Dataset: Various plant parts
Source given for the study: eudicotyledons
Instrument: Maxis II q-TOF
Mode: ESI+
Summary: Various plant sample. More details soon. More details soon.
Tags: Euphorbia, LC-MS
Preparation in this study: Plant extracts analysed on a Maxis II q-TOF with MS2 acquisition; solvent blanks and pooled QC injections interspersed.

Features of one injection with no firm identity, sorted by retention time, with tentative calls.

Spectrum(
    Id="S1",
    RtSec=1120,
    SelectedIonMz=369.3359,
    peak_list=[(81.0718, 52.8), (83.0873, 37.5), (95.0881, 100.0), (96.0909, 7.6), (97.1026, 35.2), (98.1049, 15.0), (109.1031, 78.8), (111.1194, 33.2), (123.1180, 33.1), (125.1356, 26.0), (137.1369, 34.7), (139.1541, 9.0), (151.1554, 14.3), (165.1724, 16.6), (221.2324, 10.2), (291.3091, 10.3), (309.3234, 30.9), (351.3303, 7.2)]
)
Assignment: Small ions: 97.1026 C7H13+. No confident formula. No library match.

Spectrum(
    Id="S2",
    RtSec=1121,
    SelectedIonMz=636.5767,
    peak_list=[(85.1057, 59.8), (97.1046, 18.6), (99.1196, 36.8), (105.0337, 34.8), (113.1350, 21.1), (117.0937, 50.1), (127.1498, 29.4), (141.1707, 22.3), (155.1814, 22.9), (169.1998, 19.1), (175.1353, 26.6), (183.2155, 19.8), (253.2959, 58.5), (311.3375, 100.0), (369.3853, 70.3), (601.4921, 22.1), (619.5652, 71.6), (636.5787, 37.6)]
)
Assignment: Ion formula probably C36H78NO7+. This scan alone may not settle the call. Much of the strong signal is not assigned to this ion.

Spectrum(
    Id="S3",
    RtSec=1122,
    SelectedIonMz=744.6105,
    peak_list=[(95.0871, 5.0, "C7H11+"), (109.1038, 4.8), (121.1035, 4.0), (135.1207, 5.0), (147.1198, 5.4), (149.1387, 6.1), (189.1689, 4.6), (191.1832, 8.9), (203.1867, 8.1), (205.2007, 5.7), (217.2010, 4.6), (229.2000, 5.4), (325.2968, 14.2), (399.2996, 4.7, "C30H39+"), (407.3799, 22.3), (423.3729, 4.4), (441.3832, 100.0), (442.3846, 19.8)]
)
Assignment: Ion formula probably C46H82NO6+. This scan alone may not settle the call.

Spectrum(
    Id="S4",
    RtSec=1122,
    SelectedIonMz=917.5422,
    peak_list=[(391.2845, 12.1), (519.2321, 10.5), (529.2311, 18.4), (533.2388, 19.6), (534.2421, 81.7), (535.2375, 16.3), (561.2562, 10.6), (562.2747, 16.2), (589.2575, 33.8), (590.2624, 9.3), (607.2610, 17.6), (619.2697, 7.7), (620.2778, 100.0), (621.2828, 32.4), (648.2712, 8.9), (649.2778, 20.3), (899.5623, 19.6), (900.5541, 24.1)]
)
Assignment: No confident formula. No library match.

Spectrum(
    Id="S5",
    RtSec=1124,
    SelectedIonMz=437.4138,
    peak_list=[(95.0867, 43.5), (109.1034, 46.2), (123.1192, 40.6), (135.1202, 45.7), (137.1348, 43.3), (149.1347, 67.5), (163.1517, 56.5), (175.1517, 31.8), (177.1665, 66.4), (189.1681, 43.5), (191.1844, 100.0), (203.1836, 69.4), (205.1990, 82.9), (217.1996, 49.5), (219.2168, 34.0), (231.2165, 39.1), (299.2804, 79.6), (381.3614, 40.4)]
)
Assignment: Small ions: 95.0867 C7H11+. No confident formula. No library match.

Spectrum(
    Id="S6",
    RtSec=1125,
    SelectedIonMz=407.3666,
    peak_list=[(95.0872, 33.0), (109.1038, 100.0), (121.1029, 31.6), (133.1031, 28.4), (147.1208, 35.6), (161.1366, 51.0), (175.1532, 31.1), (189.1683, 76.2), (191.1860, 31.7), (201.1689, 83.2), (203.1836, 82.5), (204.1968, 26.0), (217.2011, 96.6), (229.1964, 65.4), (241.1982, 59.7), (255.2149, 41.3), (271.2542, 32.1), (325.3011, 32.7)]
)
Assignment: Small ions: 95.0872 C7H11+. No confident formula. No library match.

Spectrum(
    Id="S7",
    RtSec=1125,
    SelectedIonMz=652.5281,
    peak_list=[(109.1021, 10.9, "C8H13+"), (119.0871, 8.3, "C9H11+"), (135.1192, 13.4), (147.1203, 8.6), (149.1385, 11.1), (161.1393, 7.5), (191.1848, 12.2), (195.1418, 11.6), (203.1831, 13.1), (215.1843, 8.8), (229.1990, 18.0), (241.2020, 10.8), (325.2956, 13.0), (407.3743, 36.4), (441.3814, 100.0), (442.3879, 23.7, "C26H52NO4+"), (601.5114, 13.8), (617.5040, 17.4)]
)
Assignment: Ion formula probably C42H70NO4+. This scan alone may not settle the call.

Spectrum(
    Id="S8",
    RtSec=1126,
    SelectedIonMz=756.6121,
    peak_list=[(109.1036, 15.2), (135.1200, 13.0), (147.1208, 13.6), (149.1343, 16.5), (159.1252, 12.0), (161.1376, 28.3), (163.1540, 14.3), (173.1353, 13.4), (175.1522, 11.5), (275.2036, 12.4), (383.3751, 18.1), (393.3592, 100.0), (394.3705, 12.0, "C25H48NO2+"), (409.3501, 13.1, "C29H45O+"), (411.3739, 84.6), (412.3782, 29.1), (427.3711, 40.4), (441.3800, 14.3)]
)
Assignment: Ion formula probably C47H82NO6+. This scan alone may not settle the call.

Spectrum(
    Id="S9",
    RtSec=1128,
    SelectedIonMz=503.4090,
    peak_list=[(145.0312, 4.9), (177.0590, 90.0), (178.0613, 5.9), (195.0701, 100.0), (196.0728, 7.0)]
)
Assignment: Ion formula probably C32H55O4+. Another ion of the same compound would help confirm this. Much of the strong signal is not assigned to this ion.

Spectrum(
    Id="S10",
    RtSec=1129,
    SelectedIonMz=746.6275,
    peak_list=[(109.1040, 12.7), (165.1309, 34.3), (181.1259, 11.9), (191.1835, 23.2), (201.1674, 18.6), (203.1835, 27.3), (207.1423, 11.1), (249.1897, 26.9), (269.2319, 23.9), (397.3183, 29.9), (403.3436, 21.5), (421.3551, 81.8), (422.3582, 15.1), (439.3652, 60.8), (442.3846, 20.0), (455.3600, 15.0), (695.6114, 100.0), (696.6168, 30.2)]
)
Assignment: Ion formula probably C46H84NO6+. This scan alone may not settle the call.

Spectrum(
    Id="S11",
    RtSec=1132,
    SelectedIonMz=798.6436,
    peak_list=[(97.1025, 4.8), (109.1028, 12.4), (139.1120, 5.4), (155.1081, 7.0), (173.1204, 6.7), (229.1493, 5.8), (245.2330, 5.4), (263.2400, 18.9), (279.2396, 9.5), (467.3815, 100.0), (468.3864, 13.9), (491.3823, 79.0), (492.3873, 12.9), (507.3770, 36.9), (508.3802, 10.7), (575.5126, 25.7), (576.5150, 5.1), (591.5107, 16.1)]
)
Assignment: Small ions: 155.1081 C9H15O2+, 109.1028 C8H13+. No confident formula. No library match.

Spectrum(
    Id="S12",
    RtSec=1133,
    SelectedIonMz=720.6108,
    peak_list=[(109.1030, 23.0), (127.1134, 18.5), (147.1193, 11.8), (149.1355, 16.9), (161.1347, 15.5), (163.1521, 11.3), (189.1671, 38.0), (191.1832, 16.3), (247.2113, 12.7), (395.3382, 26.2), (421.3506, 30.4, "C23H49O6+"), (439.3624, 100.0), (440.3677, 20.9), (457.3732, 21.8), (649.5641, 9.7), (667.5800, 36.9, "C41H79O6+ (loss of C3H3N)"), (668.5786, 10.9, "C40H78NO6+ (loss of C4H4)"), (685.5906, 28.5)]
)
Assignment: Ion formula probably C44H82NO6+.

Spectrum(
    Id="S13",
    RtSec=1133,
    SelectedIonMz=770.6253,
    peak_list=[(95.0882, 8.3), (109.1041, 10.1), (121.1033, 8.6), (135.1190, 6.8), (149.1349, 9.4), (161.1351, 11.0), (189.1691, 8.9), (191.1829, 16.9), (203.1832, 15.3), (205.1981, 7.0), (217.1971, 7.0, "C16H25+"), (229.1992, 6.5), (295.2327, 7.4), (325.2940, 24.4), (326.3022, 9.2, "C20H40NO2+"), (407.3753, 33.3), (441.3817, 100.0), (442.3827, 19.3)]
)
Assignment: Ion formula probably C48H84NO6+.

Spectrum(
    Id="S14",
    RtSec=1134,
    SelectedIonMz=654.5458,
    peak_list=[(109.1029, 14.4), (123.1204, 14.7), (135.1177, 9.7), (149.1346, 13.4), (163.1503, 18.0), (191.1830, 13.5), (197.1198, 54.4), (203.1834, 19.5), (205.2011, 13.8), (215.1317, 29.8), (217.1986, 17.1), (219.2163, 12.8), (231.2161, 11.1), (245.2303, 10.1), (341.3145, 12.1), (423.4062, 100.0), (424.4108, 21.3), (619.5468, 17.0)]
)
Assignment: Small ions: 109.1029 C8H13+. No confident formula. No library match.

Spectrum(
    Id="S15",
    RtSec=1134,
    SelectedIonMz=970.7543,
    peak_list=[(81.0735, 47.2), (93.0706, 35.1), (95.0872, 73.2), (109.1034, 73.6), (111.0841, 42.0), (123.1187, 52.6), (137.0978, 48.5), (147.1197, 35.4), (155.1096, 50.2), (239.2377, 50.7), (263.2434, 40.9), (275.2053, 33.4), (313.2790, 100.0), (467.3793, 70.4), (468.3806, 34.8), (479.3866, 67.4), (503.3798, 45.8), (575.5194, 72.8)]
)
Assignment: Small ions: 95.0872 C7H11+, 93.0706 C7H9+. No confident formula. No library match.

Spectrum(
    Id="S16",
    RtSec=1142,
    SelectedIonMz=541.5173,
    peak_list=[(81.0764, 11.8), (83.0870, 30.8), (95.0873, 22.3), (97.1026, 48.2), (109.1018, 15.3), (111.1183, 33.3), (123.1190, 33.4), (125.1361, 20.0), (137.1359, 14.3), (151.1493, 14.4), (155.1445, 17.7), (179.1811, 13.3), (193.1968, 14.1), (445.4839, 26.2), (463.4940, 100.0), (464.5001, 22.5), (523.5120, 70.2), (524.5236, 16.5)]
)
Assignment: Ion formula probably C34H69O4+.

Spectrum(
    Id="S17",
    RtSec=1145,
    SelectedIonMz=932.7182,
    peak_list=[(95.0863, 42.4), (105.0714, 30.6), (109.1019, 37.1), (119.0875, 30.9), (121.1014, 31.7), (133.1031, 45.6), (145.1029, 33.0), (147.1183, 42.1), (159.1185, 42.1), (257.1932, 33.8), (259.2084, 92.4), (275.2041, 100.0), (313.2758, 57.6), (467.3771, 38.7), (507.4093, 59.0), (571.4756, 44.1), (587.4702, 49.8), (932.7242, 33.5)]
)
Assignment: Small ions: 109.1019 C8H13+, 95.0863 C7H11+. No confident formula. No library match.

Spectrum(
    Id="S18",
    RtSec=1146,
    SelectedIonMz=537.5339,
    peak_list=[(81.0696, 0.8), (95.0860, 1.1), (100.1150, 0.8), (121.1065, 0.7), (123.1167, 0.7), (281.2976, 31.7, "C18H37N2+"), (282.2825, 32.4), (283.2852, 2.5), (299.3086, 59.7, "C18H39N2O+"), (300.3116, 6.9), (327.3368, 0.7), (459.4555, 1.9), (501.4785, 1.6), (502.4764, 0.9), (519.4815, 3.3), (519.5256, 1.8), (520.4863, 2.1), (537.5410, 100.0)]
)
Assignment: [M+H]+ of C34H68N2O2; a weak lead is N-[2-(hexadecanoylamino)ethyl]hexadecanamide, CCCCCCCCCCCCCCCC(=O)NCCNC(=O)CCCCCCCCCCCCCCC or something close to it. Likely class: Fatty Acyls.
Candidates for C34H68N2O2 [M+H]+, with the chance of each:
- N-[2-(hexadecanoylamino)ethyl]hexadecanamide, CCCCCCCCCCCCCCCC(=O)NCCNC(=O)CCCCCCCCCCCCCCC: 65%
- something else: 35%

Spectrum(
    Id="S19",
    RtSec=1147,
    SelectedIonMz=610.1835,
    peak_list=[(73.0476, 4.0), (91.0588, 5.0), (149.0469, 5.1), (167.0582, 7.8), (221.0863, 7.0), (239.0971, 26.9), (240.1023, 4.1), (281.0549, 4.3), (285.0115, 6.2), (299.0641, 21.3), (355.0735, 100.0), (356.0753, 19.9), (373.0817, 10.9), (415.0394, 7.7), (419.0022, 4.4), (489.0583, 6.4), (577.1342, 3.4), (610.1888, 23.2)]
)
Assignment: Reads as siloxane background ion.

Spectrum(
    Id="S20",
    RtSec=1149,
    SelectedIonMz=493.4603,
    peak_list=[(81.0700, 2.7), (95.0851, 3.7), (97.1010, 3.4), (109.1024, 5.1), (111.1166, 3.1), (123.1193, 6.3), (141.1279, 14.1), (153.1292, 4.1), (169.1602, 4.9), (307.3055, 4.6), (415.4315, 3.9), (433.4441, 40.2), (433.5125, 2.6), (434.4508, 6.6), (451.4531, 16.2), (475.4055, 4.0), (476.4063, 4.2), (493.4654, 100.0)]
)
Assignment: Precursor loses C2H2O to 451.4531. Tentative formulas, best first: C32H61O3+, score 0.63. Top candidate: [M+H]+ of C32H60O3. If C32H61O3+: main product ions: 451.4531 C30H59O2+, 433.4441 C30H57O+, 415.4315 C30H55+, 169.1602 C11H21O+, 141.1279 C9H17O+, 111.1166 C8H15+, 109.1024 C8H13+, 97.1010 C7H13+, 95.0851 C7H11+, 81.0700 C6H9+. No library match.

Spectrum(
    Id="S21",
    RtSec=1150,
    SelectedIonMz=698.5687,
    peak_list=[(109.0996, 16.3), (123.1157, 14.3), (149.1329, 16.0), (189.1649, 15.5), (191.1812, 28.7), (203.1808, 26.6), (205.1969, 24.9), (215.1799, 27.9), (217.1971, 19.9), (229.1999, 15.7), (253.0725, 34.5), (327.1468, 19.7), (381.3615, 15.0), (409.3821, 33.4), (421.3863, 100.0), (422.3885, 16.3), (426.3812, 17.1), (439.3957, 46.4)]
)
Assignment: No confident formula. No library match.

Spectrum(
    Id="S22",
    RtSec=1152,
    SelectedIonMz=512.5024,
    peak_list=[(81.0719, 10.1), (83.0868, 20.5, "C6H11+"), (95.0855, 16.5, "C7H11+"), (97.1010, 36.8, "C7H13+"), (109.1019, 13.0, "C8H13+"), (111.1163, 43.2, "C8H15+"), (125.1326, 31.9, "C9H17+"), (137.1311, 17.4, "C10H17+"), (139.1481, 13.7, "C10H19+"), (153.1610, 11.5), (167.1794, 17.2, "C12H23+"), (209.2271, 9.7, "C15H29+"), (417.4476, 35.8, "C30H57+ (loss of C2H9NO3)"), (434.4463, 29.5), (435.4499, 10.3), (477.4678, 15.0, "C32H61O2+ (loss of H2O + NH3)"), (494.4688, 100.0), (495.4681, 41.5)]
)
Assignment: Ion formula probably C32H66NO3+.

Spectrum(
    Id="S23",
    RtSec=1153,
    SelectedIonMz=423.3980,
    peak_list=[(107.0857, 16.3, "C8H11+"), (109.1022, 25.5, "C8H13+"), (121.1019, 14.1), (123.1170, 15.6), (135.1167, 21.6), (137.1348, 14.2), (149.1331, 36.9), (161.1331, 14.5), (163.1500, 17.1), (191.1817, 39.2), (203.1811, 29.9, "C15H23+"), (205.1958, 34.7, "C15H25+"), (217.1939, 16.3, "C16H25+"), (229.1992, 14.3), (299.2766, 20.9), (365.3216, 16.3, "C27H41+ (loss of C4H10)"), (405.3513, 16.3), (423.3987, 100.0, "C31H51+ (precursor)")]
)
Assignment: Ion formula probably C31H51+.

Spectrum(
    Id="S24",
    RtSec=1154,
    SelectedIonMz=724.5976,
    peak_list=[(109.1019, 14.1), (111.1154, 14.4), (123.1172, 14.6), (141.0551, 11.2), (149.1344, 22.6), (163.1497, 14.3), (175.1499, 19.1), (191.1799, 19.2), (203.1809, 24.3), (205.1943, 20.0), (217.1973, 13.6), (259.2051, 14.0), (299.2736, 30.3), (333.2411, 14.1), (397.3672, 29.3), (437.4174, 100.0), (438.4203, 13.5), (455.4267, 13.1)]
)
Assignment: Small ions: 111.1154 C8H15+, 109.1019 C8H13+. No confident formula. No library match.

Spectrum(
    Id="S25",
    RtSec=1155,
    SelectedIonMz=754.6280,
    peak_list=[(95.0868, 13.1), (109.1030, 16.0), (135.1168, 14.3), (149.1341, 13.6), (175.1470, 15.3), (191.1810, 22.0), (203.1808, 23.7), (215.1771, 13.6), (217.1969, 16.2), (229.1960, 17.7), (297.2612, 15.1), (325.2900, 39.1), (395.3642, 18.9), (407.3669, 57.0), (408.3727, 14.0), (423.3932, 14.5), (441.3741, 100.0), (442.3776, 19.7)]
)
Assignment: Small ions: 95.0868 C7H11+. No confident formula. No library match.
